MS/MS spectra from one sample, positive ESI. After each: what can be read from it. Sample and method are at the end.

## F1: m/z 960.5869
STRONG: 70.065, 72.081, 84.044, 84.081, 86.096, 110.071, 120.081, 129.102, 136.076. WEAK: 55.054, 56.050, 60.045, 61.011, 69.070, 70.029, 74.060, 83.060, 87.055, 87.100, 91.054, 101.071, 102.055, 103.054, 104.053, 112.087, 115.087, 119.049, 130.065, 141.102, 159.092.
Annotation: Low-mass fragments fit 159.092 C10H11N2+, 136.076 C8H10NO+, 110.071 C5H8N3+, 102.055 C4H8NO2+, 101.071 C4H9N2O+, 91.054 C7H7+, 86.096 C5H12N+, 84.081 C5H10N+, 84.044 C4H6NO+, 83.060 C4H7N2+, 74.060 C3H8NO+, 72.081 C4H10N+, 70.065 C4H8N+, 69.070 C5H9+, 56.050 C3H6N+, 55.054 C4H7+. Commonly read as 136.076 (tyrosine immonium), 110.071 (histidine immonium), 86.096 (leucine or isoleucine immonium), though other structures fit. Eluted at 297 s.

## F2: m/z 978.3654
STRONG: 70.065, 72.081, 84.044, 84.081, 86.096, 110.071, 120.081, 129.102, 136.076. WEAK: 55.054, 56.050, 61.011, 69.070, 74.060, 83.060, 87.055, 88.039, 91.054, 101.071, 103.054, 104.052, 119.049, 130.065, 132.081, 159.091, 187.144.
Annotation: Low-mass fragments fit 159.091 C10H11N2+, 136.076 C8H10NO+, 132.081 C9H10N+, 130.065 C9H8N+, 110.071 C5H8N3+, 101.071 C4H9N2O+, 91.054 C7H7+, 87.055 C3H7N2O+, 86.096 C5H12N+, 84.081 C5H10N+, 84.044 C4H6NO+, 83.060 C4H7N2+, 74.060 C3H8NO+, 72.081 C4H10N+, 70.065 C4H8N+, 69.070 C5H9+, 56.050 C3H6N+, 55.054 C4H7+. Commonly read as 136.076 (tyrosine immonium), 110.071 (histidine immonium), 86.096 (leucine or isoleucine immonium), though other structures fit. Eluted at 301 s.

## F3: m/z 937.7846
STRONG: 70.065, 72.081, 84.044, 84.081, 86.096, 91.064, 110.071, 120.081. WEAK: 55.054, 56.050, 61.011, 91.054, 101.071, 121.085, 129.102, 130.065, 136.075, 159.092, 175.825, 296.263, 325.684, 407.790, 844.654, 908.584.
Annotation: Low-mass fragments fit 159.092 C10H11N2+, 130.065 C9H8N+, 110.071 C5H8N3+, 101.071 C4H9N2O+, 91.054 C7H7+, 86.096 C5H12N+, 84.081 C5H10N+, 84.044 C4H6NO+, 72.081 C4H10N+, 70.065 C4H8N+, 56.050 C3H6N+, 55.054 C4H7+. Commonly read as 110.071 (histidine immonium), 86.096 (leucine or isoleucine immonium), 84.081 (lysine or pipecolate immonium), though other structures fit. Eluted at 301 s.

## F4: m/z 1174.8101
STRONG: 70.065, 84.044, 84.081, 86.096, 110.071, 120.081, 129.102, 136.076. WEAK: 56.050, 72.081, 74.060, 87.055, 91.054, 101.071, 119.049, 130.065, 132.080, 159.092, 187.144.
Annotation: Low-mass fragments fit 159.092 C10H11N2+, 136.076 C8H10NO+, 130.065 C9H8N+, 110.071 C5H8N3+, 101.071 C4H9N2O+, 91.054 C7H7+, 87.055 C3H7N2O+, 86.096 C5H12N+, 84.081 C5H10N+, 84.044 C4H6NO+, 72.081 C4H10N+, 70.065 C4H8N+, 56.050 C3H6N+. Commonly read as 136.076 (tyrosine immonium), 110.071 (histidine immonium), 86.096 (leucine or isoleucine immonium), though other structures fit. Eluted at 301 s.

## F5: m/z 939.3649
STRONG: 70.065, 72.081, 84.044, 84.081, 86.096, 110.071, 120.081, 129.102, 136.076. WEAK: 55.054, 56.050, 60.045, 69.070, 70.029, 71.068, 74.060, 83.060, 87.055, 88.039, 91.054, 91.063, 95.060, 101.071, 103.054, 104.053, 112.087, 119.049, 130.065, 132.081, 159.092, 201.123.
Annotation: Low-mass fragments fit 159.092 C10H11N2+, 136.076 C8H10NO+, 132.081 C9H10N+, 130.065 C9H8N+, 110.071 C5H8N3+, 103.054 C8H7+, 101.071 C4H9N2O+, 91.054 C7H7+, 88.039 C3H6NO2+, 87.055 C3H7N2O+, 86.096 C5H12N+, 84.081 C5H10N+, 84.044 C4H6NO+, 74.060 C3H8NO+, 72.081 C4H10N+, 70.065 C4H8N+, 56.050 C3H6N+, 55.054 C4H7+. Commonly read as 136.076 (tyrosine immonium), 110.071 (histidine immonium), 86.096 (leucine or isoleucine immonium), though other structures fit. Eluted at 302 s.

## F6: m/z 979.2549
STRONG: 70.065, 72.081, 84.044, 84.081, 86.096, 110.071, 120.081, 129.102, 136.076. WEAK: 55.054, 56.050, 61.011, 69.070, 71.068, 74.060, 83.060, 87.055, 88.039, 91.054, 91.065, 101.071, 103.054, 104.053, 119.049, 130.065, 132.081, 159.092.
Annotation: Low-mass fragments fit 159.092 C10H11N2+, 136.076 C8H10NO+, 132.081 C9H10N+, 130.065 C9H8N+, 110.071 C5H8N3+, 101.071 C4H9N2O+, 91.054 C7H7+, 88.039 C3H6NO2+, 87.055 C3H7N2O+, 86.096 C5H12N+, 84.081 C5H10N+, 84.044 C4H6NO+, 83.060 C4H7N2+, 74.060 C3H8NO+, 72.081 C4H10N+, 70.065 C4H8N+, 69.070 C5H9+, 56.050 C3H6N+, 55.054 C4H7+. Commonly read as 136.076 (tyrosine immonium), 110.071 (histidine immonium), 86.096 (leucine or isoleucine immonium), though other structures fit. Eluted at 302 s.

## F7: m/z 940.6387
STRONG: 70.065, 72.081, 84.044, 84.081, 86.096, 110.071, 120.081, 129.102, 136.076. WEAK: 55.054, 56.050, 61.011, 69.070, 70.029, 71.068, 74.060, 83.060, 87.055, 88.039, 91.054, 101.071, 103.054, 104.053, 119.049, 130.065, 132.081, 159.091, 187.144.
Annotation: Low-mass fragments fit 159.091 C10H11N2+, 136.076 C8H10NO+, 132.081 C9H10N+, 130.065 C9H8N+, 110.071 C5H8N3+, 103.054 C8H7+, 101.071 C4H9N2O+, 91.054 C7H7+, 87.055 C3H7N2O+, 86.096 C5H12N+, 84.081 C5H10N+, 84.044 C4H6NO+, 83.060 C4H7N2+, 74.060 C3H8NO+, 72.081 C4H10N+, 70.065 C4H8N+, 69.070 C5H9+, 56.050 C3H6N+, 55.054 C4H7+. Commonly read as 136.076 (tyrosine immonium), 110.071 (histidine immonium), 86.096 (leucine or isoleucine immonium), though other structures fit. Eluted at 303 s.

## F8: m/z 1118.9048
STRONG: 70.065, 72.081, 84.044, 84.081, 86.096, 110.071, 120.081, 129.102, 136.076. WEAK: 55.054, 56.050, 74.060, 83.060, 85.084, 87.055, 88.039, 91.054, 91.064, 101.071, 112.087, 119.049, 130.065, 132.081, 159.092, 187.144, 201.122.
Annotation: Low-mass fragments fit 159.092 C10H11N2+, 136.076 C8H10NO+, 132.081 C9H10N+, 110.071 C5H8N3+, 101.071 C4H9N2O+, 91.054 C7H7+, 87.055 C3H7N2O+, 86.096 C5H12N+, 84.081 C5H10N+, 84.044 C4H6NO+, 83.060 C4H7N2+, 74.060 C3H8NO+, 72.081 C4H10N+, 70.065 C4H8N+, 56.050 C3H6N+. Commonly read as 136.076 (tyrosine immonium), 110.071 (histidine immonium), 86.096 (leucine or isoleucine immonium), though other structures fit. Eluted at 305 s.

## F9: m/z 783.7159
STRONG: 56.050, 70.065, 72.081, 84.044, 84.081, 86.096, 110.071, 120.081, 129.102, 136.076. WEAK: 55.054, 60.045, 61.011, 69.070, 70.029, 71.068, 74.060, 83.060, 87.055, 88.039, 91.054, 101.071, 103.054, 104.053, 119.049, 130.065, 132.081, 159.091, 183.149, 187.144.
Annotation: Low-mass fragments fit 159.091 C10H11N2+, 136.076 C8H10NO+, 132.081 C9H10N+, 130.065 C9H8N+, 110.071 C5H8N3+, 103.054 C8H7+, 101.071 C4H9N2O+, 91.054 C7H7+, 88.039 C3H6NO2+, 87.055 C3H7N2O+, 86.096 C5H12N+, 84.081 C5H10N+, 84.044 C4H6NO+, 74.060 C3H8NO+, 72.081 C4H10N+, 70.065 C4H8N+, 70.029 C3H4NO+, 69.070 C5H9+, 56.050 C3H6N+, 55.054 C4H7+. Commonly read as 136.076 (tyrosine immonium), 110.071 (histidine immonium), 91.054 (benzyl or tropylium), though other structures fit. Eluted at 305 s.

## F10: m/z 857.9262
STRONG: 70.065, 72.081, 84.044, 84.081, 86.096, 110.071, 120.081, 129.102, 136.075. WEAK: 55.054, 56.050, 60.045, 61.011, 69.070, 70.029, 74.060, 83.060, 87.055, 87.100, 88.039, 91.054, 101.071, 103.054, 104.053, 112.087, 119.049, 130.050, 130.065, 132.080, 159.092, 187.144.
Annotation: Low-mass fragments fit 159.092 C10H11N2+, 136.075 C8H10NO+, 132.080 C9H10N+, 112.087 C5H10N3+, 110.071 C5H8N3+, 103.054 C8H7+, 101.071 C4H9N2O+, 91.054 C7H7+, 87.055 C3H7N2O+, 86.096 C5H12N+, 84.081 C5H10N+, 84.044 C4H6NO+, 83.060 C4H7N2+, 74.060 C3H8NO+, 72.081 C4H10N+, 70.065 C4H8N+, 70.029 C3H4NO+, 69.070 C5H9+, 56.050 C3H6N+, 55.054 C4H7+. Commonly read as 136.075 (tyrosine immonium), 110.071 (histidine immonium), 86.096 (leucine or isoleucine immonium), though other structures fit. Eluted at 306 s.

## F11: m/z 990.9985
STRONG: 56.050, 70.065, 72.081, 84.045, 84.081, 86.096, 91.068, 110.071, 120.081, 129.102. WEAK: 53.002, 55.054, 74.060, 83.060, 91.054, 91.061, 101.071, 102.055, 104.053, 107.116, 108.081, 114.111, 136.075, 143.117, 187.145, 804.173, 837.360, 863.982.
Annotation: Low-mass fragments fit 136.075 C8H10NO+, 110.071 C5H8N3+, 108.081 C7H10N+, 102.055 C4H8NO2+, 101.071 C4H9N2O+, 91.054 C7H7+, 86.096 C5H12N+, 84.081 C5H10N+, 84.045 C4H6NO+, 83.060 C4H7N2+, 74.060 C3H8NO+, 72.081 C4H10N+, 70.065 C4H8N+, 56.050 C3H6N+, 55.054 C4H7+. Commonly read as 110.071 (histidine immonium), 86.096 (leucine or isoleucine immonium), 84.081 (lysine or pipecolate immonium), though other structures fit. Eluted at 308 s.

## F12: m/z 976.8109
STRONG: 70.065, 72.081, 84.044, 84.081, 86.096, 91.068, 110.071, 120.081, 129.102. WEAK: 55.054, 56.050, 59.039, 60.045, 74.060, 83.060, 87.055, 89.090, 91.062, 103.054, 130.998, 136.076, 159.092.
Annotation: Low-mass fragments fit 159.092 C10H11N2+, 136.076 C8H10NO+, 110.071 C5H8N3+, 87.055 C3H7N2O+, 86.096 C5H12N+, 84.081 C5H10N+, 84.044 C4H6NO+, 83.060 C4H7N2+, 74.060 C3H8NO+, 72.081 C4H10N+, 70.065 C4H8N+, 60.045 C2H6NO+, 56.050 C3H6N+, 55.054 C4H7+. Commonly read as 110.071 (histidine immonium), 86.096 (leucine or isoleucine immonium), 84.081 (lysine or pipecolate immonium), though other structures fit. Eluted at 309 s.

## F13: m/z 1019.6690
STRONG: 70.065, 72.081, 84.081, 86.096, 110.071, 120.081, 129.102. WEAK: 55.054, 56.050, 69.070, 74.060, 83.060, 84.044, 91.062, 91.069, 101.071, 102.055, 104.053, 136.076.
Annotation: Low-mass fragments fit 136.076 C8H10NO+, 110.071 C5H8N3+, 102.055 C4H8NO2+, 101.071 C4H9N2O+, 86.096 C5H12N+, 84.081 C5H10N+, 84.044 C4H6NO+, 74.060 C3H8NO+, 72.081 C4H10N+, 70.065 C4H8N+, 56.050 C3H6N+, 55.054 C4H7+. Commonly read as 110.071 (histidine immonium), 86.096 (leucine or isoleucine immonium), 84.081 (lysine or pipecolate immonium), though other structures fit. Eluted at 309 s.

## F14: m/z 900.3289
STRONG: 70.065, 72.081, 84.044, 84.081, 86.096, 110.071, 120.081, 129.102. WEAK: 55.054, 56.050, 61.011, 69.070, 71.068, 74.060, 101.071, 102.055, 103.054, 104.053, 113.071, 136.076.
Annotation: Low-mass fragments fit 136.076 C8H10NO+, 110.071 C5H8N3+, 102.055 C4H8NO2+, 101.071 C4H9N2O+, 86.096 C5H12N+, 84.081 C5H10N+, 84.044 C4H6NO+, 74.060 C3H8NO+, 72.081 C4H10N+, 70.065 C4H8N+, 69.070 C5H9+, 56.050 C3H6N+, 55.054 C4H7+. Commonly read as 110.071 (histidine immonium), 86.096 (leucine or isoleucine immonium), 84.081 (lysine or pipecolate immonium), though other structures fit. Eluted at 310 s.

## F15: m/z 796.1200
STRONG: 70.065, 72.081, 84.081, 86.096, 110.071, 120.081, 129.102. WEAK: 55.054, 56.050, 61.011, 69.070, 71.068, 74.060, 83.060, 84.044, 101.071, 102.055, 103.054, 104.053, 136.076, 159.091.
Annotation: Low-mass fragments fit 136.076 C8H10NO+, 110.071 C5H8N3+, 102.055 C4H8NO2+, 86.096 C5H12N+, 84.081 C5H10N+, 84.044 C4H6NO+, 83.060 C4H7N2+, 74.060 C3H8NO+, 72.081 C4H10N+, 70.065 C4H8N+, 69.070 C5H9+, 56.050 C3H6N+, 55.054 C4H7+. Commonly read as 110.071 (histidine immonium), 86.096 (leucine or isoleucine immonium), 84.081 (lysine or pipecolate immonium), though other structures fit. Eluted at 310 s.

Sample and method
Organism or sample type: Mus musculus
Mass spectrometer: Q Exactive
Preparation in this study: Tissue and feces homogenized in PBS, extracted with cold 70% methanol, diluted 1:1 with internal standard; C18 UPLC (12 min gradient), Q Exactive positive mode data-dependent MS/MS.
Genotype: wild type
Extract: 70% methanol
Material: liver
Dataset: BAAT knockout mouse metabolome
